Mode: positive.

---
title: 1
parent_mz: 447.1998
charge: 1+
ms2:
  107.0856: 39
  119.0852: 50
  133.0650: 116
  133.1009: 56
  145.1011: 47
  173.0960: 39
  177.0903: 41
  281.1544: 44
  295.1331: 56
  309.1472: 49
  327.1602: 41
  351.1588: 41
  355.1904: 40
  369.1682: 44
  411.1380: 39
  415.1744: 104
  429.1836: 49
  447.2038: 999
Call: Ion formula probably C24H31O8+. A better scan would help confirm this. (p = 0.89). It comes off at 8.8 min.
Assigned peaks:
- 107.0856 C8H11+
- 119.0852 C9H11+
- 133.0650 C9H9O+
- 133.1009 C10H13+
- 145.1011 C11H13+
- 173.0960 C12H13O+
- 177.0903 C11H13O2+
- 281.1544 C19H21O2+ loss of C5H10O6
- 295.1331 C19H19O3+ loss of C5H12O5
- 351.1588 C22H23O4+ loss of C2H8O4
- 355.1904 C22H27O4+ loss of C2H4O4
- 415.1744 C23H27O7+ loss of CH4O
- 447.2038 C24H31O8+ (precursor)

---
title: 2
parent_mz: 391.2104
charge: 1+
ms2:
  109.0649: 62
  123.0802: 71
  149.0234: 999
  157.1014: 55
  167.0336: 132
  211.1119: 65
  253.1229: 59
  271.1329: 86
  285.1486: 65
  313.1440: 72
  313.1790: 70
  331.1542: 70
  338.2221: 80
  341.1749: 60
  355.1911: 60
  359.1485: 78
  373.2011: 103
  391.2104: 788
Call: Ion formula probably C22H31O6+. (p = 0.85). It comes off at 8.9 min.
Assigned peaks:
- 109.0649 C7H9O+
- 123.0802 C8H11O+
- 149.0234 C8H5O3+
- 157.1014 C12H13+
- 167.0336 C8H7O4+
- 211.1119 C15H15O+ loss of C7H16O5
- 271.1329 C17H19O3+ loss of C5H12O3
- 285.1486 C18H21O3+ loss of C4H10O3
- 313.1440 C19H21O4+ loss of C3H10O2
- 313.1790 C20H25O3+ loss of C2H6O3
- 331.1542 C19H23O5+ loss of C3H8O
- 341.1749 C21H25O4+ loss of CH6O2
- 355.1911 C22H27O4+ loss of 2 H2O
- 373.2011 C22H29O5+ loss of H2O
- 391.2104 C22H31O6+ (precursor)

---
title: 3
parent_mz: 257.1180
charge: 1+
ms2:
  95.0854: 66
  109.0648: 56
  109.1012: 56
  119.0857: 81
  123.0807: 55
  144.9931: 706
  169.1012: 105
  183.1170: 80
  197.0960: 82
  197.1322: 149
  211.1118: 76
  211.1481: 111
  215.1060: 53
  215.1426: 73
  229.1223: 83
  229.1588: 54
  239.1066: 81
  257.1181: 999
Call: The ion is C16H17O3+. Possibly formed in the source. It comes off at 8.9 min.

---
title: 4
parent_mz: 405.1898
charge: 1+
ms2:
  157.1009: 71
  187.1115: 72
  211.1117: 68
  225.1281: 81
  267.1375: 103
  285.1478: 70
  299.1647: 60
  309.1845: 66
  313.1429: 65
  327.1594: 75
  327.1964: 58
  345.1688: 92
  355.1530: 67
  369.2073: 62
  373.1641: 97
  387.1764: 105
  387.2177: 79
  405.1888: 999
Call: Ion formula probably C22H29O7+. (p = 0.54). It comes off at 8.9 min.
Assigned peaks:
- 157.1009 C12H13+
- 187.1115 C13H15O+
- 211.1117 C15H15O+ loss of C7H14O6
- 225.1281 C16H17O+ loss of C6H12O6
- 267.1375 C18H19O2+ loss of C4H10O5
- 285.1478 C18H21O3+ loss of C4H8O4
- 299.1647 C19H23O3+ loss of C3H6O4
- 309.1845 C21H25O2+ loss of CH4O5
- 313.1429 C19H21O4+ loss of C3H8O3
- 327.1594 C20H23O4+ loss of C2H6O3
- 327.1964 C21H27O3+ loss of CH2O4
- 345.1688 C20H25O5+ loss of C2H4O2
- 355.1530 C21H23O5+ loss of CH6O2
- 373.1641 C21H25O6+ loss of CH4O
- 405.1888 C22H29O7+ (precursor)

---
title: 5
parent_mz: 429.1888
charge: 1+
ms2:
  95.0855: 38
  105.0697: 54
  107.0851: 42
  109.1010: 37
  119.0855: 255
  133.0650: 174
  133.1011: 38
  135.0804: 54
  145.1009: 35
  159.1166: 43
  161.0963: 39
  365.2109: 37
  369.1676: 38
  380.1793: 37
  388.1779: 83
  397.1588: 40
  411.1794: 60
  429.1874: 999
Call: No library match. No formula scored well. Losses from the precursor: H2O to 411.1794, C2H4O2 to 369.1676. Fragments with one fitting formula: 159.1166 C12H15+, 145.1009 C11H13+, 135.0804 C9H11O+, 133.1011 C10H13+, 119.0855 C9H11+, 109.1010 C8H13+, 107.0851 C8H11+, 105.0697 C8H9+, 95.0855 C7H11+. It comes off at 9.0 min.

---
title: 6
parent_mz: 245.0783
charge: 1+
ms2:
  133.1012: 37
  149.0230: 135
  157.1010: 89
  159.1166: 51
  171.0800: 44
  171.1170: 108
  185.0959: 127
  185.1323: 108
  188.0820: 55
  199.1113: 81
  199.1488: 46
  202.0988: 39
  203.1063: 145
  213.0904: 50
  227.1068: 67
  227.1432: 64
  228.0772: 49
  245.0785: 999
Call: The ion is C12H14NaO4+. A better scan would help confirm this. It comes off at 9.0 min.

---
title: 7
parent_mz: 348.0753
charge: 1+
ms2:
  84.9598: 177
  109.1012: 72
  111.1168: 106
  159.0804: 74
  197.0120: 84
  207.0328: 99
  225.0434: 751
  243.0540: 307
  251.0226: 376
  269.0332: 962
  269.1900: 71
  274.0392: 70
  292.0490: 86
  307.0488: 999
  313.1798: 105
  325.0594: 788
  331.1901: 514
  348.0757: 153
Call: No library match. No formula scored well. Fragments with one fitting formula: 111.1168 C8H15+, 109.1012 C8H13+. It comes off at 9.0 min.

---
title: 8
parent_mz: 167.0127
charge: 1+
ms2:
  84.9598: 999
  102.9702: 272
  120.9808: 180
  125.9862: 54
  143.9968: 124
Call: Reads as inorganic or metal-containing ion. (p = 0.80). It comes off at 9.0 min.

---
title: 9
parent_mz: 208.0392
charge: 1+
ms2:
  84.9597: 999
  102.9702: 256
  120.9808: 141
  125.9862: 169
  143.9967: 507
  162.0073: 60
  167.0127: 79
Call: Likely calcium adduct ion: CaC7H10N3O2+. (p = 0.80). It comes off at 9.1 min.

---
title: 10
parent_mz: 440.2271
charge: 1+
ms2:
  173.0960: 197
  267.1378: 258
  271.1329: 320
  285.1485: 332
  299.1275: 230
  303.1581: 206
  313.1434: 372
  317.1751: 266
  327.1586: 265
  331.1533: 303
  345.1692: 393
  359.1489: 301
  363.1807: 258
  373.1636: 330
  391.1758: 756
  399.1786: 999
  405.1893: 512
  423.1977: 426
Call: Ion C22H34NO8+, likely [M+NH4]+ of C22H30O8; structure open. (p = 0.93). It comes off at 9.1 min.
Assigned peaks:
- 173.0960 C12H13O+
- 313.1434 C19H21O4+ loss of C3H13NO4
- 317.1751 C19H25O4+ loss of C3H9NO4
- 327.1586 C20H23O4+ loss of C2H11NO4
- 331.1533 C19H23O5+ loss of C3H11NO3
- 345.1692 C20H25O5+ loss of C2H9NO3
- 359.1489 C20H23O6+ loss of C2H11NO2
- 363.1807 C20H27O6+ loss of C2H7NO2
- 373.1636 C21H25O6+ loss of CH9NO2
- 391.1758 C21H27O7+ loss of CH7NO

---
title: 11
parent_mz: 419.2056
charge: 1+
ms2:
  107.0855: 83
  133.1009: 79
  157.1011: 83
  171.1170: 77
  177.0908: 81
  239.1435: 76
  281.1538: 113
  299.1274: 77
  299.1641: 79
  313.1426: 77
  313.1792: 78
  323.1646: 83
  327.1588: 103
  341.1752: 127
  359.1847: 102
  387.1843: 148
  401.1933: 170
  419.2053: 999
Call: The ion is C23H31O7+. (p = 1.00). It comes off at 9.1 min.
Assigned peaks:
- 107.0855 C8H11+
- 133.1009 C10H13+
- 157.1011 C12H13+
- 171.1170 C13H15+
- 177.0908 C11H13O2+
- 239.1435 C17H19O+ loss of C6H12O6
- 281.1538 C19H21O2+ loss of C4H10O5
- 299.1274 C18H19O4+ loss of C5H12O3
- 299.1641 C19H23O3+ loss of C4H8O4
- 313.1426 C19H21O4+ loss of C4H10O3
- 313.1792 C20H25O3+ loss of C3H6O4
- 323.1646 C21H23O3+ loss of C2H8O4
- 327.1588 C20H23O4+ loss of C3H8O3
- 341.1752 C21H25O4+ loss of C2H6O3
- 359.1847 C21H27O5+ loss of C2H4O2
- 419.2053 C23H31O7+ (precursor)

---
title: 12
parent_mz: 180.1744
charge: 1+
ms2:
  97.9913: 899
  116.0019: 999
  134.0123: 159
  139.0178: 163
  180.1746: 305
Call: The ion is C12H22N+. A better scan would help confirm this. Some main peaks are unassigned, so the spectrum may be mixed. It comes off at 9.2 min.

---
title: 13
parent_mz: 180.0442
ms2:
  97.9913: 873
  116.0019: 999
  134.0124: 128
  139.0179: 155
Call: Likely calcium adduct ion: CaC6H10N3O+. (p = 0.79). It comes off at 9.2 min.

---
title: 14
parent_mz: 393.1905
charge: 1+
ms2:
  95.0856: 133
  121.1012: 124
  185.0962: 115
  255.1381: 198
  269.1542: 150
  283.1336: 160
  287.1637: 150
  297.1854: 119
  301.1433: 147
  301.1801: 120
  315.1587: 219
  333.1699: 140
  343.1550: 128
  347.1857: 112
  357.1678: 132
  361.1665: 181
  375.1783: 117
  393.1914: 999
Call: Ion C21H29O7+, likely [M+H]+ of C21H28O7; structure open. (p = 0.86). It comes off at 9.2 min.
Assigned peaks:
- 95.0856 C7H11+
- 121.1012 C9H13+
- 185.0962 C13H13O+
- 255.1381 C17H19O2+ loss of C4H10O5
- 269.1542 C18H21O2+ loss of C3H8O5
- 283.1336 C18H19O3+ loss of C3H10O4
- 287.1637 C18H23O3+ loss of C3H6O4
- 297.1854 C20H25O2+ loss of CH4O5
- 301.1433 C18H21O4+ loss of C3H8O3
- 301.1801 C19H25O3+ loss of C2H4O4
- 315.1587 C19H23O4+ loss of C2H6O3
- 333.1699 C19H25O5+ loss of C2H4O2
- 343.1550 C20H23O5+ loss of CH6O2
- 347.1857 C20H27O5+ loss of CH2O2
- 393.1914 C21H29O7+ (precursor)

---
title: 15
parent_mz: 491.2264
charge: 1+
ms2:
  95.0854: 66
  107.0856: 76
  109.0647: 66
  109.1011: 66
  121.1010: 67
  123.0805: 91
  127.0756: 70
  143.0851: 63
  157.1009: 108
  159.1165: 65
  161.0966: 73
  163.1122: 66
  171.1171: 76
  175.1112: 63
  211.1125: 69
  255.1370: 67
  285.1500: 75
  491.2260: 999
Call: Ion formula probably C26H35O9+. A better scan would help confirm this. (p = 0.83). It comes off at 9.3 min.
Assigned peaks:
- 95.0854 C7H11+
- 107.0856 C8H11+
- 109.0647 C7H9O+
- 109.1011 C8H13+
- 121.1010 C9H13+
- 123.0805 C8H11O+
- 127.0756 C7H11O2+
- 143.0851 C11H11+
- 157.1009 C12H13+
- 159.1165 C12H15+
- 161.0966 C11H13O+
- 163.1122 C11H15O+
- 171.1171 C13H15+
- 175.1112 C12H15O+
- 211.1125 C15H15O+
- 255.1370 C17H19O2+
- 491.2260 C26H35O9+ (precursor)

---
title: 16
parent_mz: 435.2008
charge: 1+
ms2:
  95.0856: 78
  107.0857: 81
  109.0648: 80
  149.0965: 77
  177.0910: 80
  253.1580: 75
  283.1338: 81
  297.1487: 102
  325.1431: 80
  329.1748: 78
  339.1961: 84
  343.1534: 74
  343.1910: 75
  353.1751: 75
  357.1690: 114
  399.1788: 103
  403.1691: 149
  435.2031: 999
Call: Ion formula probably C23H31O8+. (p = 0.57). It comes off at 9.3 min.
Assigned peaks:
- 95.0856 C7H11+
- 107.0857 C8H11+
- 109.0648 C7H9O+
- 149.0965 C10H13O+
- 177.0910 C11H13O2+
- 253.1580 C18H21O+ loss of C5H10O7
- 283.1338 C18H19O3+ loss of C5H12O5
- 297.1487 C19H21O3+ loss of C4H10O5
- 325.1431 C20H21O4+ loss of C3H10O4
- 329.1748 C20H25O4+ loss of C3H6O4
- 339.1961 C22H27O3+ loss of CH4O5
- 343.1534 C20H23O5+ loss of C3H8O3
- 343.1910 C21H27O4+ loss of C2H4O4
- 353.1751 C22H25O4+ loss of CH6O4
- 357.1690 C21H25O5+ loss of C2H6O3
- 435.2031 C23H31O8+ (precursor)

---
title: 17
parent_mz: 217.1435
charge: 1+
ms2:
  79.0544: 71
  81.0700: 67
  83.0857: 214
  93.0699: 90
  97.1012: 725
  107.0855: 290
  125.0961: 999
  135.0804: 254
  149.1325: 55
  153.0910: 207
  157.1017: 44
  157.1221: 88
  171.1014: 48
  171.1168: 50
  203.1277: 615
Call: [M+H]+ of C11H20O4, probably Dimethyl azelate, COC(=O)CCCCCCCC(=O)OC. (p = 0.71). It comes off at 9.3 min.
Assigned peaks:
- 79.0544 C6H7+ loss of C5H14O4
- 81.0700 C6H9+ loss of C5H12O4
- 83.0857 C6H11+ loss of C5H10O4
- 93.0699 C7H9+ loss of C4H12O4
- 97.1012 C7H13+ loss of C4H8O4
- 107.0855 C8H11+ loss of C3H10O4
- 125.0961 C8H13O+ loss of C3H8O3
- 135.0804 C9H11O+ loss of C2H10O3
- 153.0910 C9H13O2+ loss of C2H8O2
- 157.1221 C9H17O2+ from *CCCCCCCC(=O)OC
- 171.1014 C9H15O3+ loss of C2H6O
- 203.1277 C10H19O4+ loss of CH2
Chance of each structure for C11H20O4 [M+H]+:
- Dimethyl azelate, COC(=O)CCCCCCCC(=O)OC (0.71)
- 10-Methoxy-10-oxodecanoic acid, COC(=O)CCCCCCCCC(=O)O (0.04)
- not listed (0.25)

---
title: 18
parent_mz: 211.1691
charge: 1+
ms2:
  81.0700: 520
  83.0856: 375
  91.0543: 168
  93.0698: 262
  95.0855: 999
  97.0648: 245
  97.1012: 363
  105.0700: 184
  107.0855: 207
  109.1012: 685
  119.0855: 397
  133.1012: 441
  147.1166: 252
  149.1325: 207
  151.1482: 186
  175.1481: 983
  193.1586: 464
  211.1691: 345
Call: Probably FA 13:1;O, C13H24O3, as [M+H-H2O]+. (p = 0.72). It comes off at 9.4 min.
Assigned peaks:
- 81.0700 C6H9+ loss of C7H14O2
- 83.0856 C6H11+ loss of C7H12O2
- 91.0543 C7H7+ loss of C6H16O2
- 93.0698 C7H9+ loss of C6H14O2
- 95.0855 C7H11+ loss of C6H12O2
- 97.0648 C6H9O+ loss of C7H14O
- 97.1012 C7H13+ loss of C6H10O2
- 105.0700 C8H9+ loss of C5H14O2
- 107.0855 C8H11+ loss of C5H12O2
- 109.1012 C8H13+ loss of C5H10O2
- 133.1012 C10H13+ loss of C3H10O2
- 147.1166 C11H15+ loss of C2H8O2
- 149.1325 C11H17+ loss of C2H6O2
- 151.1482 C11H19+ loss of C2H4O2
- 175.1481 C13H19+ loss of 2 H2O
- 193.1586 C13H21O+ loss of H2O
- 211.1691 C13H23O2+ (precursor)

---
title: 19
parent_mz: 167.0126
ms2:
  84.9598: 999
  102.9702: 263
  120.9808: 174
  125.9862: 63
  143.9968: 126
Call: Reads as inorganic or metal-containing ion. (p = 0.80). It comes off at 9.4 min.

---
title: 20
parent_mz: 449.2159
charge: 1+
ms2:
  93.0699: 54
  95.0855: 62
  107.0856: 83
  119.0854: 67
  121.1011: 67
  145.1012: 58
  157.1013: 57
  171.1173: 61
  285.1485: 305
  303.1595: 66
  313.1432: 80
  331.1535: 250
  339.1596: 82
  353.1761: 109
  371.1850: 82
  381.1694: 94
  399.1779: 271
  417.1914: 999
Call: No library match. Candidate ion formulas, none certain: C24H33O8+ 0.27. Fragments with one fitting formula: 171.1173 C13H15+, 157.1013 C12H13+, 145.1012 C11H13+, 121.1011 C9H13+, 119.0854 C9H11+, 107.0856 C8H11+, 95.0855 C7H11+, 93.0699 C7H9+. It comes off at 9.4 min.

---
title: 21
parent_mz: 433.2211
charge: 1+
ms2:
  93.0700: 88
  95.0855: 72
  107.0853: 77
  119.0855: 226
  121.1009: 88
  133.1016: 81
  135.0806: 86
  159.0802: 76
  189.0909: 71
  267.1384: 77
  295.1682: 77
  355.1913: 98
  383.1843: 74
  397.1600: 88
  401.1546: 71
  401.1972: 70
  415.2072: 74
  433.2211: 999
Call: Ion formula probably C24H33O7+. (p = 0.54). It comes off at 9.4 min.
Assigned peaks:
- 93.0700 C7H9+
- 95.0855 C7H11+
- 107.0853 C8H11+
- 119.0855 C9H11+
- 121.1009 C9H13+
- 133.1016 C10H13+
- 135.0806 C9H11O+
- 159.0802 C11H11O+
- 189.0909 C12H13O2+
- 267.1384 C18H19O2+ loss of C6H14O5
- 355.1913 C22H27O4+ loss of C2H6O3
- 383.1843 C23H27O5+ loss of CH6O2
- 433.2211 C24H33O7+ (precursor)

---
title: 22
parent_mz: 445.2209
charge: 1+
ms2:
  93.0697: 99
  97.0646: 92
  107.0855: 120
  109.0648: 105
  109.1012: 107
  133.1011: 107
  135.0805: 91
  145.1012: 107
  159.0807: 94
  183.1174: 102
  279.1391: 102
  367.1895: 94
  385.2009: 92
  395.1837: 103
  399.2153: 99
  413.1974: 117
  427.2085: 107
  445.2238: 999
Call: Ion formula probably C25H33O7+. (p = 0.54). It comes off at 9.4 min.
Assigned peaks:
- 93.0697 C7H9+
- 97.0646 C6H9O+
- 107.0855 C8H11+
- 109.0648 C7H9O+
- 109.1012 C8H13+
- 133.1011 C10H13+
- 135.0805 C9H11O+
- 145.1012 C11H13+
- 159.0807 C11H11O+
- 183.1174 C14H15+
- 367.1895 C23H27O4+ loss of C2H6O3
- 385.2009 C23H29O5+ loss of C2H4O2
- 445.2238 C25H33O7+ (precursor)

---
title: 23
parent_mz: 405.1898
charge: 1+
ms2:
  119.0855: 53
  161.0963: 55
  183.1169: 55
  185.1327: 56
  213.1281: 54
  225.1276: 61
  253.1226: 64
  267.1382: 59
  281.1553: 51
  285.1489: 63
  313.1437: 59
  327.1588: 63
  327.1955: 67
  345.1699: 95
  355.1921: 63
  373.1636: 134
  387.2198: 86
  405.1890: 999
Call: Ion C20H30NaO7+, likely [M+Na]+ of C20H30O7; structure open. (p = 0.82). It comes off at 9.5 min.
Assigned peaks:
- 119.0855 C9H11+
- 161.0963 C11H13O+
- 183.1169 C14H15+
- 185.1327 C14H17+
- 213.1281 C15H17O+ loss of C5H13NaO6
- 253.1226 C17H17O2+ loss of C3H13NaO5
- 267.1382 C18H19O2+ loss of C2H11NaO5
- 285.1489 C18H21O3+ loss of C2H9NaO4
- 313.1437 C19H21O4+ loss of CH9NaO3
- 327.1588 C20H23O4+ loss of H7NaO3
- 345.1699 C20H25O5+ loss of H5NaO2
- 405.1890 C20H30NaO7+ (precursor)

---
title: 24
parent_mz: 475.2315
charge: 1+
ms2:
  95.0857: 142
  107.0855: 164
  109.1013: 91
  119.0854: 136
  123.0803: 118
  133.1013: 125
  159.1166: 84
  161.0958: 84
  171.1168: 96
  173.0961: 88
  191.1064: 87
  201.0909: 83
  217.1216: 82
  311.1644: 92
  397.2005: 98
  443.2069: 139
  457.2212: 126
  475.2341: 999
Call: Ion formula probably C26H35O8+. (p = 0.81). It comes off at 9.5 min.
Assigned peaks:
- 95.0857 C7H11+
- 107.0855 C8H11+
- 109.1013 C8H13+
- 119.0854 C9H11+
- 123.0803 C8H11O+
- 133.1013 C10H13+
- 159.1166 C12H15+
- 161.0958 C11H13O+
- 171.1168 C13H15+
- 173.0961 C12H13O+
- 191.1064 C12H15O2+
- 201.0909 C13H13O2+
- 217.1216 C14H17O2+
- 311.1644 C20H23O3+ loss of C6H12O5
- 397.2005 C24H29O5+ loss of C2H6O3
- 443.2069 C25H31O7+ loss of CH4O
- 457.2212 C26H33O7+ loss of H2O
- 475.2341 C26H35O8+ (precursor)

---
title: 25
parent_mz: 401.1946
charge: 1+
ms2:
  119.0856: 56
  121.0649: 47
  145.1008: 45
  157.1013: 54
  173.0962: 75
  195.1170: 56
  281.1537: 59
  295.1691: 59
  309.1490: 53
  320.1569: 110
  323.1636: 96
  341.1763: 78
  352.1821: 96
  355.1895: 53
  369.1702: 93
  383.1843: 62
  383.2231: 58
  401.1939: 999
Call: The ion is C23H29O6+. A better scan would help confirm this. (p = 0.95). It comes off at 9.5 min.
Assigned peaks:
- 119.0856 C9H11+
- 121.0649 C8H9O+
- 145.1008 C11H13+
- 157.1013 C12H13+
- 173.0962 C12H13O+
- 195.1170 C15H15+
- 281.1537 C19H21O2+ loss of C4H8O4
- 295.1691 C20H23O2+ loss of C3H6O4
- 309.1490 C20H21O3+ loss of C3H8O3
- 323.1636 C21H23O3+ loss of C2H6O3
- 355.1895 C22H27O4+ loss of CH2O2
- 369.1702 C22H25O5+ loss of CH4O
- 383.1843 C23H27O5+ loss of H2O
- 401.1939 C23H29O6+ (precursor)

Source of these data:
Source given for the study: environmental samples
MS platform: Q Exactive
Extract: solid phase extraction (PPL), methanol
Material: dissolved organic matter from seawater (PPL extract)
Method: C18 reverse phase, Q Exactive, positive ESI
Study: Lab ETNP 2017 and 2018
